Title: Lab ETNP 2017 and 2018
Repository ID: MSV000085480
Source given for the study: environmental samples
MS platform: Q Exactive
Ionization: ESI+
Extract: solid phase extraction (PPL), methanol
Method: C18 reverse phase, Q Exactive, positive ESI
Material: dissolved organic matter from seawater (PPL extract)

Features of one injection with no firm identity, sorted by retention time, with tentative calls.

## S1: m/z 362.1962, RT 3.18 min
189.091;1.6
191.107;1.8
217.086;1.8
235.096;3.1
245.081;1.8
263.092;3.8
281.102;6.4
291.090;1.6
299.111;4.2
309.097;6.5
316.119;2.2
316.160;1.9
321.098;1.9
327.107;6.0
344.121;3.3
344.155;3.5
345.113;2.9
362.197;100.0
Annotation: Ion formula probably C20H28NO5+.

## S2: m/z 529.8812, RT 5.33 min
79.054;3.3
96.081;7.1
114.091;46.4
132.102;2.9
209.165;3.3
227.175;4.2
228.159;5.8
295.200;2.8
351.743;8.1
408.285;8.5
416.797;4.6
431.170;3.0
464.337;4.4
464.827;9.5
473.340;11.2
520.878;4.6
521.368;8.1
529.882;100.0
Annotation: Fragments with one fitting formula: 132.102 C6H14NO2+, 114.091 C6H12NO+, 96.081 C6H10N+, 79.054 C6H7+.

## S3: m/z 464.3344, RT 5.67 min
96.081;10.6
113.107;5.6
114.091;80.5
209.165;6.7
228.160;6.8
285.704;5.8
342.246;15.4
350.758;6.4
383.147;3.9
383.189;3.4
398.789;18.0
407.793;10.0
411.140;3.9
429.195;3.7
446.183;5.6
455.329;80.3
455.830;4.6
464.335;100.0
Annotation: Fragments with one fitting formula: 114.091 C6H12NO+, 113.107 C6H13N2+, 96.081 C6H10N+.

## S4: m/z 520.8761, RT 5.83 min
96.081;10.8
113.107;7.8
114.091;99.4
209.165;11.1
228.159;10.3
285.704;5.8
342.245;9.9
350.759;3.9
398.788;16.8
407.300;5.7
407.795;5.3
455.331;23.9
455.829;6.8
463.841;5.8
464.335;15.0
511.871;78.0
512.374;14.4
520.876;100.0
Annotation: Fragments with one fitting formula: 114.091 C6H12NO+, 113.107 C6H13N2+, 96.081 C6H10N+.

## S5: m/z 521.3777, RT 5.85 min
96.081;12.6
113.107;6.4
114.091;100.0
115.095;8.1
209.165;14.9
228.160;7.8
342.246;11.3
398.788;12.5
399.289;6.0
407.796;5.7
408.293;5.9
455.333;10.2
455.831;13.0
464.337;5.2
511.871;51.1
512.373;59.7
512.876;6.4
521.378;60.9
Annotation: Fragments with one fitting formula: 114.091 C6H12NO+, 113.107 C6H13N2+, 96.081 C6H10N+.

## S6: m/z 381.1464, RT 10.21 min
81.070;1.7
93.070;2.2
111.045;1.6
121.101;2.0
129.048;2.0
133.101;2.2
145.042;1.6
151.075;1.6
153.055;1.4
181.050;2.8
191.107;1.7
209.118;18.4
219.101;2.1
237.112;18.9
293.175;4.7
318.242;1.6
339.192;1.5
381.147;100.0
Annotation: Composition C24H22NaO3+; not identified further. This ion alone may not settle the call.

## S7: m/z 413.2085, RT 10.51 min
81.070;4.7 C6H9+
83.049;35.3 C5H7O+
95.086;3.5
125.060;2.9
147.081;4.8 C10H11O+
175.016;13.5 C6H8O4P+
195.116;2.9
227.046;22.3 C10H12O4P+
283.110;12.8 C14H20O4P+
296.294;3.9
301.083;18.9
313.122;4.5
315.137;4.5
327.389;3.0
355.153;11.0
357.146;100.0 C17H26O6P+
372.168;6.8
413.212;9.4 C21H34O6P+ precursor
Annotation: Ion formula probably C21H34O6P+.

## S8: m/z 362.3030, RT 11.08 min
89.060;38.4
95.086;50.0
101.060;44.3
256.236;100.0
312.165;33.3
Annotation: Composition C21H41NNaO2+; not identified further. This ion alone may not settle the call.
